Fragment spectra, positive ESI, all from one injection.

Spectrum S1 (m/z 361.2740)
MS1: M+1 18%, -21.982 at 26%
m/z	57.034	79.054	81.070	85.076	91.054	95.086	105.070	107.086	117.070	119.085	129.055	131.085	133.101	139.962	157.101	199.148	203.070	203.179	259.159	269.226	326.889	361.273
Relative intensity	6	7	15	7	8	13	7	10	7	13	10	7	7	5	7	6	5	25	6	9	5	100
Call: The ion is C23H37O3+. Class: Fatty Acyls. It comes off at 4.2 min. Energy setting: 23.
Annotated peaks: 57.034 C3H5O+; 79.054 C6H7+; 81.070 C6H9+; 91.054 C7H7+; 95.086 C7H11+; 105.070 C8H9+; 107.086 C8H11+; 117.070 C9H9+; 119.085 C9H11+; 129.055 C6H9O3+; 131.085 C10H11+; 133.101 C10H13+; 157.101 C12H13+; 199.148 C15H19+; 203.179 C15H23+; 269.226 C20H29+; 361.273 C23H37O3+ (precursor)

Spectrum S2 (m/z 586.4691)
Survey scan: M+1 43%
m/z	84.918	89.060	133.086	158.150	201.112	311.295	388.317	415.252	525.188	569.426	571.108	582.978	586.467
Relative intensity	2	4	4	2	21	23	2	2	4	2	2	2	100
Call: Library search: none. Candidate ion formulas, none certain: C33H64NO7+, score 0.29. It comes off at 4.8 min. Energy setting: 23.

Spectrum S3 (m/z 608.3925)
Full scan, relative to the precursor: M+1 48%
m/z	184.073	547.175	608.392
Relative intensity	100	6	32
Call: Likely the lipid PC 22:1;O (C30H58NO9P, [M+H]+). It comes off at 4.4 min. Energy setting: 23.
Annotated peaks: 184.073 C5H15NO4P+; 608.392 C30H59NO9P+ (precursor)

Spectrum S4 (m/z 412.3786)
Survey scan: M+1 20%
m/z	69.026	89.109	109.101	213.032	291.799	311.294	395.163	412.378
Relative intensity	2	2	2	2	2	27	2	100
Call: Tentative composition C25H50NO3+. It comes off at 4.8 min. Energy setting: 23.
Possible structures for C25H50NO3 [M]+ (probability): 0.20 2-(4-methylmorpholin-4-ium-4-yl)ethyl octadecanoate, CCCCCCCCCCCCCCCCCC(=O)OCC[N+]1(C)CCOCC1; 0.80 other
Annotated peaks: 109.101 C8H13+; 311.294 C20H39O2+; 412.378 C25H50NO3+ (precursor)

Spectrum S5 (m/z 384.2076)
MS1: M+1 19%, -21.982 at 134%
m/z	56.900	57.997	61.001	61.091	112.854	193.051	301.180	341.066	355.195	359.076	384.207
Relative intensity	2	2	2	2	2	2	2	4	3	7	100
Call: Tentative composition C18H32NaO7+. The selected precursor is its M+1 isotope peak. It comes off at 3.1 min. Energy setting: 23.

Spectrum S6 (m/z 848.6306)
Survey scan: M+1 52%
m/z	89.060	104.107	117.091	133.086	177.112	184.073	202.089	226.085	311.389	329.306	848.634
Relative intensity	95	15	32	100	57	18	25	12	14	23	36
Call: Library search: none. No confident formula. It comes off at 4.8 min. Energy setting: 23.

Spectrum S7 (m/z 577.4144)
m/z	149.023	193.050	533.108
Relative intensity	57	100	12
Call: [M+NH4]+ of C30H54O9; best candidate, uncertain: Anapoe-X-114, CC(C)(C)CC(C)(C)c1ccc(OCCOCCOCCOCCOCCOCCOCCOCCO)cc1. The selected precursor is its M+1 isotope peak. The spectrum may be mixed. It comes off at 3.3 min. Energy setting: 23.

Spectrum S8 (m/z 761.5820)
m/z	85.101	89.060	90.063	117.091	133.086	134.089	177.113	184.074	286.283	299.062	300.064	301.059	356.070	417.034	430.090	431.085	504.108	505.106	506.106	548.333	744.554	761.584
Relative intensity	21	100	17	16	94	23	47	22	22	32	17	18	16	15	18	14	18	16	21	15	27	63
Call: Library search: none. No confident formula. The spectrum may be mixed. It comes off at 4.9 min. Energy setting: 23.

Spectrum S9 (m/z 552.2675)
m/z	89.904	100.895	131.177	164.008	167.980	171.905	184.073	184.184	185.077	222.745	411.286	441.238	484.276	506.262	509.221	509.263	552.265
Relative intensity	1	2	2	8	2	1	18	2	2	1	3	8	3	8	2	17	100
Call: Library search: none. Candidate ion formulas, none certain: C28H39N3NaO7+, score 0.13. Mass differences fit CH2O2 to 506.262. The spectrum may be mixed. It comes off at 4.8 min. Energy setting: 23.

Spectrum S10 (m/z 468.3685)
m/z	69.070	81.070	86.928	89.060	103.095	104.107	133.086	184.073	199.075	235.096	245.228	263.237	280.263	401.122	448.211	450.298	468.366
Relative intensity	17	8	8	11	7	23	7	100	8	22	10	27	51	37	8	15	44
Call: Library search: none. No confident formula. The spectrum may be mixed. It comes off at 3.3 min. Energy setting: 23.

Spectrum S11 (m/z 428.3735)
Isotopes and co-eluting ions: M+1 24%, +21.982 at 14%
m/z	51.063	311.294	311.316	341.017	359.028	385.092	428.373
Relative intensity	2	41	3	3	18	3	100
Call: Tentative composition C25H50NO4+. It comes off at 4.8 min. Energy setting: 23.
Annotated peaks: 311.294 C20H39O2+; 428.373 C25H50NO4+ (precursor)

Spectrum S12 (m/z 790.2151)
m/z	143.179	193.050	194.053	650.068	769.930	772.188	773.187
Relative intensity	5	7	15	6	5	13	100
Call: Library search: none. No confident formula. Mass differences fit NH3 to 773.187. It comes off at 3.7 min. Energy setting: 23.

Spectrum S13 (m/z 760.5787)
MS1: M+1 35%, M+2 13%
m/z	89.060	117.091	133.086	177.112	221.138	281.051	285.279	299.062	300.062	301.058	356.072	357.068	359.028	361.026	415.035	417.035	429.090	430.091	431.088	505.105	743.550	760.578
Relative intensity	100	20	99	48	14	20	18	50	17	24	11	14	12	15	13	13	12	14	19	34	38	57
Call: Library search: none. No confident formula. Mass differences fit NH3 to 743.550. It comes off at 4.9 min. Energy setting: 23.

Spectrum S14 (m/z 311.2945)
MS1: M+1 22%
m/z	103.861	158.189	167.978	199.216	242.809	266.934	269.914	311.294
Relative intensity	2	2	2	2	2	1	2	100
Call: Tentative composition C20H39O2+. Possibly formed in the source. It comes off at 4.8 min. Energy setting: 23.

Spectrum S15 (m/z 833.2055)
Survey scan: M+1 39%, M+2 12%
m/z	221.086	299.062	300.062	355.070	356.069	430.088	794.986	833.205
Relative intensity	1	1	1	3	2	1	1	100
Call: Likely siloxane background ion. It comes off at 4.6 min. Energy setting: 23.

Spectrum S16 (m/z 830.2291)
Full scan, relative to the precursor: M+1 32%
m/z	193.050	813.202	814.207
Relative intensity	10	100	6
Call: [M+NH4]+ of C42H36O17; best candidate, uncertain: O=C1OCCOCCOC(=O)c2ccc(cc2)C(=O)OCCOC(=O)c2ccc(cc2)C(=O)OCCOC(=O)c2ccc(cc2)C(=O)OCCOC(=O)c2ccc1cc2. It comes off at 4.2 min. Energy setting: 23.
Possible structures for C42H36O17 [M+NH4]+ (probability): 0.54 O=C1OCCOCCOC(=O)c2ccc(cc2)C(=O)OCCOC(=O)c2ccc(cc2)C(=O)OCCOC(=O)c2ccc(cc2)C(=O)OCCOC(=O)c2ccc1cc2; 0.46 other
Annotated peaks: 193.050 C10H9O4+; 813.202 C42H37O17+

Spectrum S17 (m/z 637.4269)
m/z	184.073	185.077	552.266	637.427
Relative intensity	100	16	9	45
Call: Tentative composition C32H63NO9P+. The selected precursor is its M+1 isotope peak. It comes off at 4.8 min. Energy setting: 23.

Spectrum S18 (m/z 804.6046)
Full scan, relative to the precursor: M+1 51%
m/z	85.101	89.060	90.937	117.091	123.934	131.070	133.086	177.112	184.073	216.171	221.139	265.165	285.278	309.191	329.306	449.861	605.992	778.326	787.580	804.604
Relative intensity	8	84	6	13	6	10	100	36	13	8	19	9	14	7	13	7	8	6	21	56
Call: C40H86NO14+; most likely C40H82O14 as [M+NH4]+. No structure assigned. Class: Organooxygen compounds. It comes off at 4.8 min. Energy setting: 23.
Possible structures for C40H82O14 [M+NH4]+ (probability): 0.49 CCCCCCCCCCCCCCOCCOCCOCCOCCOCCOCCOCCOCCOCCOCCOCCOCCOCCO; 0.51 other
Annotated peaks: 85.101 C6H13+; 89.060 C4H9O2+; 117.091 C6H13O2+; 131.070 C6H11O3+; 133.086 C6H13O3+; 177.112 C8H17O4+; 184.073 C9H12O4+•; 221.139 C10H21O5+; 265.165 C12H25O6+; 309.191 C14H29O7+; 329.306 C20H41O3+; 787.580 C40H83O14+; 804.604 C40H86NO14+ (precursor)

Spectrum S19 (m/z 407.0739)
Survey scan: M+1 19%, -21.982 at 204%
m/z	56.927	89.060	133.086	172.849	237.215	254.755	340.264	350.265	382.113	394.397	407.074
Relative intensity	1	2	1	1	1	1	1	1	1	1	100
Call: Tentative composition C20H16NaO8+. This scan alone may not settle the call. It comes off at 3.0 min. Energy setting: 23.

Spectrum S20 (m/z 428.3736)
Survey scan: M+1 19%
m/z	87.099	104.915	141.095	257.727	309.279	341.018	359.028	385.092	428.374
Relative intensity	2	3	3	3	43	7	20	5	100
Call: Tentative composition C25H50NO4+. It comes off at 4.3 min. Energy setting: 23.
Annotated peaks: 309.279 C20H37O2+; 428.374 C25H50NO4+ (precursor)

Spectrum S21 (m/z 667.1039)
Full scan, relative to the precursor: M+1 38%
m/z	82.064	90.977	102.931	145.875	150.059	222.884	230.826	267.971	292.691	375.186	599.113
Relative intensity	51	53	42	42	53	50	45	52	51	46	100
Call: Likely inorganic or metal-containing ion. It comes off at 3.8 min. Energy setting: 23.

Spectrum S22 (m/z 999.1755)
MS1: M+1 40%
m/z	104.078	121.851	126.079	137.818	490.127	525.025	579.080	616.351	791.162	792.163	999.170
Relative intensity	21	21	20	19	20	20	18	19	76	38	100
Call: The ion is C50H40KO20+. This ion alone may not settle the call. It comes off at 4.0 min. Energy setting: 23.

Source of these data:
Organism or sample type: Homo sapiens
Acquired on: Thermo Orbitrap Exploris 240
Sample: strain: HFF-hTERT fibroblasts; material: cultured fibroblast cells; time: 24 hours post infection; treatment: mock infection; infection status: Uninfected
Title: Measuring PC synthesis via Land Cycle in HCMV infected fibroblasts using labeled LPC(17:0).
